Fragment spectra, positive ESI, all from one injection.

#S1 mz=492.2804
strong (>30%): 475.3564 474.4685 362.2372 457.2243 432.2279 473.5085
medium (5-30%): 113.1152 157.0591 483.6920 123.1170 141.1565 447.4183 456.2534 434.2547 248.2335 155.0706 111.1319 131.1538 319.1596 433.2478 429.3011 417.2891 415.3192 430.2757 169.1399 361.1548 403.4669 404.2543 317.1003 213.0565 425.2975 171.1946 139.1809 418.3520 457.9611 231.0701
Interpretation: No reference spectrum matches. No confident formula. Fragments with one fitting formula: 155.0706 C8H11O3+, 123.1170 C9H15+. Retention time: 13.3 min.

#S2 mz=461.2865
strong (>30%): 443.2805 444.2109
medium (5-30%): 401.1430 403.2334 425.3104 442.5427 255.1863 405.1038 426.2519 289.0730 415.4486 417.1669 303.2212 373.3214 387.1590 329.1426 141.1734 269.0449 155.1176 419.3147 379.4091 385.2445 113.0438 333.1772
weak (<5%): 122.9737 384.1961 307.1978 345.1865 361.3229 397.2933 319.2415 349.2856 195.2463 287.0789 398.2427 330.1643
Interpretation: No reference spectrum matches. No confident formula. Fragments with one fitting formula: 155.1176 C8H15N2O+. Retention time: 12.6 min.

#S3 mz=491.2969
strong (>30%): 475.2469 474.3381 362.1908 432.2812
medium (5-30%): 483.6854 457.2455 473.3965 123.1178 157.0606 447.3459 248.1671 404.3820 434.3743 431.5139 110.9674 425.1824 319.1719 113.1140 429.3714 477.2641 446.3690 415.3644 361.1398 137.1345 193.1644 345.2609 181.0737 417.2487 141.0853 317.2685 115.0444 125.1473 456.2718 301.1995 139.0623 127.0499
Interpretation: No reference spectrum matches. No confident formula. Fragments with one fitting formula: 157.0606 C6H9N2O3+, 127.0499 C5H7N2O2+. Retention time: 12.2 min.

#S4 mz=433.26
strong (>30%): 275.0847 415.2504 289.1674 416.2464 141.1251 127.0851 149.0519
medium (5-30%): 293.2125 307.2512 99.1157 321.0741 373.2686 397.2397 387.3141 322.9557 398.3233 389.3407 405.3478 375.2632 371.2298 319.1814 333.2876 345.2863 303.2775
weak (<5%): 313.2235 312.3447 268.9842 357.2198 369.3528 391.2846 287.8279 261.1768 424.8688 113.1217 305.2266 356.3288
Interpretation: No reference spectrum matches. No confident formula. Retention time: 15.7 min.

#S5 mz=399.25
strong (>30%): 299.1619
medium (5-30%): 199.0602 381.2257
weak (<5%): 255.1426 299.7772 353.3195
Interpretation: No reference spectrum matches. No confident formula. Retention time: 16.0 min.

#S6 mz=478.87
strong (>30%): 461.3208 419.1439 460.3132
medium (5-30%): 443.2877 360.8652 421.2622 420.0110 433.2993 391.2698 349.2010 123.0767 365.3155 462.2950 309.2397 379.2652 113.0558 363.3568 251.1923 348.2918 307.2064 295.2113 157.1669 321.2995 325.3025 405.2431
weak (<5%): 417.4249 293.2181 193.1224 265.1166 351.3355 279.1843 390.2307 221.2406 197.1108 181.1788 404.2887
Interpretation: Likely inorganic or metal-containing ion. A better scan would help confirm this. (p = 0.78). Retention time: 17.0 min.

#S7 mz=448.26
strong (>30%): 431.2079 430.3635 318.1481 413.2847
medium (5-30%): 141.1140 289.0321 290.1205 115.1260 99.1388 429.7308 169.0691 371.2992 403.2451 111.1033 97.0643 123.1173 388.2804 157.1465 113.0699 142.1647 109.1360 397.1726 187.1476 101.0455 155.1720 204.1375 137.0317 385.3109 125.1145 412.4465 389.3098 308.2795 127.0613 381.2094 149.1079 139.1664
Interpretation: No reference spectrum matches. No confident formula. Fragments with one fitting formula: 141.1140 C6H13N4+, 123.1173 C9H15+. Retention time: 9.5 min.

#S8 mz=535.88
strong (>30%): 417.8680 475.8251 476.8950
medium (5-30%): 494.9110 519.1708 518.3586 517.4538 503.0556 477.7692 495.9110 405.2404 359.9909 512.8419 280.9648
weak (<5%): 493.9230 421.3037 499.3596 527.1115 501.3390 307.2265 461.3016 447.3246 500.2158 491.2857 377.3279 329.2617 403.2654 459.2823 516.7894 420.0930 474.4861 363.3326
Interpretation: Likely inorganic or metal-containing ion. A better scan would help confirm this. (p = 0.78). Retention time: 17.0 min.

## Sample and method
Instrument: LTQ Velos ETD
Method: LC-MS/MS lipidomics, positive mode
Run type: blank
Project: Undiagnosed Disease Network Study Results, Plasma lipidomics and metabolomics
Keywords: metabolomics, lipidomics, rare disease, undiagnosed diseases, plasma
